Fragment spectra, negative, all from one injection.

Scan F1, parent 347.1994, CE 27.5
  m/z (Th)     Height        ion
  162.1278         35
  171.1029         72 C9H15O3- (C9H17ClO lost)
  199.0882         36
  211.1344         42 C12H19O3- (C6H13ClO lost)
  311.2234        999 C18H31O4- (HCl lost)
  314.1114         36
Call: Ion C18H32ClO4-, likely [M+Cl]- of C18H32O4; structure open. Confidence 0.88.

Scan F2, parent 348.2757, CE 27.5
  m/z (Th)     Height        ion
   59.0139        999  C2H3O2-
  310.2104         44
Call: Tentative composition C18H38NO5-. Confidence 0.83.
Candidates for C18H39NO5 [M-H]-, with the chance of each: 6-(dodecylamino)hexane-1,2,3,4,5-pentol, CCCCCCCCCCCCNCC(O)C(O)C(O)C(O)CO, p=11%; not listed, p=89%

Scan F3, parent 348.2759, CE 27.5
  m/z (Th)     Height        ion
   59.0138        999  C2H3O2-
  310.2112         48
Call: Tentative composition C18H38NO5-. Confidence 0.83.
Candidates for C18H39NO5 [M-H]-, with the chance of each: 6-(dodecylamino)hexane-1,2,3,4,5-pentol, CCCCCCCCCCCCNCC(O)C(O)C(O)C(O)CO, p=11%; not listed, p=89%

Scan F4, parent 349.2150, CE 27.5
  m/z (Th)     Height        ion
   80.8926         60
   96.9600        299
  110.9567         62
  133.8490         61
  160.0169        328
  175.0398        630
  201.1135        342 C10H17O4- (C8H17Cl lost)
  237.2201         64
  278.8849         75
  313.2393        999 C18H33O4- (HCl lost)
  347.6594         70
Call: Tentative composition C18H34ClO4-. Confidence 0.73.
Candidates for C18H34O4 [M+Cl]-, with the chance of each: 18-hydroxy-(9,10)-epoxy-octadecanoate, O=C(O)CCCCCCCC1OC1CCCCCCCCO, p=11%; not listed, p=89%

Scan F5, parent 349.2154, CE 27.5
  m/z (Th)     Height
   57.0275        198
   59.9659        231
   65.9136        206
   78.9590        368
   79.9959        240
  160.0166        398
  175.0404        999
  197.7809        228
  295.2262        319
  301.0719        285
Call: Tentative formulas, best first: C17H34O5P- 0.12.

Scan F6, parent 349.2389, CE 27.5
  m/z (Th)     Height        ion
   71.0137        125  C3H3O2-
   89.0244        731  C3H5O3-
   96.9600         22
  175.0401         33
  253.2171         58 C16H29O2- (C5H4O2 lost)
  277.2175        999 C18H29O2- (C3H4O2 lost)
  349.2392        204 C21H33O4- precursor
Call: A weak lead: FA 16:3 ester of 3-hydroxypentanoic acid, C21H34O4, [M-H]-. Confidence 0.51.

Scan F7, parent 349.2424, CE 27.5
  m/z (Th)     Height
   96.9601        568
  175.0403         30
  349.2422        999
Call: Tentative formulas, best first: C18H37O4S- 0.41.

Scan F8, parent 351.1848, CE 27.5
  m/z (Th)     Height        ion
   79.9571         36
   94.9808        114  CH3O3S-
   96.9600        999    HO4S-
  351.1844        242 C16H31O6S- precursor
Call: Ion C16H31O6S-, likely [M-H]- of C16H32O6S; structure open. Confidence 0.87.

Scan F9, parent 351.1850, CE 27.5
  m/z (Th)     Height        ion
   59.0138         26
   79.9574         28
   94.9809         68  CH3O3S-
   96.9601        999    HO4S-
  333.2435        149
  351.1844        254 C16H31O6S- precursor
Call: Ion C16H31O6S-, likely [M-H]- of C16H32O6S; structure open. Confidence 0.87.

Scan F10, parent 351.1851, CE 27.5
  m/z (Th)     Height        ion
   59.0137         41  C2H3O2-
   96.9600        999    HO4S-
  225.2222         27
  271.2279         64 C16H31O3- (SO3 lost)
  351.1841        446 C16H31O6S- precursor
Call: Ion C16H31O6S-, likely [M-H]- of C16H32O6S; structure open. Confidence 0.85.

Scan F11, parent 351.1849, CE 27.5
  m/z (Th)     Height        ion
   94.9807         26
   96.9600        999    HO4S-
  333.2440         77
  351.1849        263 C16H31O6S- precursor
Call: Ion C16H31O6S-, likely [M-H]- of C16H32O6S; structure open. Confidence 0.87.

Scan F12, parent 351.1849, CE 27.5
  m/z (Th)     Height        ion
   59.0138         28
   96.9600        999    HO4S-
  271.2284        117 C16H31O3- (SO3 lost)
  351.1843        545 C16H31O6S- precursor
Call: Ion C16H31O6S-, likely [M-H]- of C16H32O6S; structure open. Confidence 0.85.

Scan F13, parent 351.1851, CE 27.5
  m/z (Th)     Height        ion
   96.9600        999    HO4S-
  271.2281        282 C16H31O3- (SO3 lost)
  351.1843        739 C16H31O6S- precursor
Call: Ion C16H31O6S-, likely [M-H]- of C16H32O6S; structure open. Confidence 0.85.

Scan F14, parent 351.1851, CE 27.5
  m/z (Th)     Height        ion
   59.0137         81  C2H3O2-
   96.9600        999    HO4S-
  185.1190         25
  271.2280        334 C16H31O3- (SO3 lost)
  351.1839        929 C16H31O6S- precursor
Call: Ion C16H31O6S-, likely [M-H]- of C16H32O6S; structure open. Confidence 0.85.

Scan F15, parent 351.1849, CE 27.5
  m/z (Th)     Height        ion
   59.0137         34
   96.9600        999    HO4S-
  271.2284        151 C16H31O3- (SO3 lost)
  307.1915         46
  351.1844        627 C16H31O6S- precursor
Call: Ion C16H31O6S-, likely [M-H]- of C16H32O6S; structure open. Confidence 0.85.

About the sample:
Source given for the study: Coptis chinensis
MS platform: Q Exactive
Study: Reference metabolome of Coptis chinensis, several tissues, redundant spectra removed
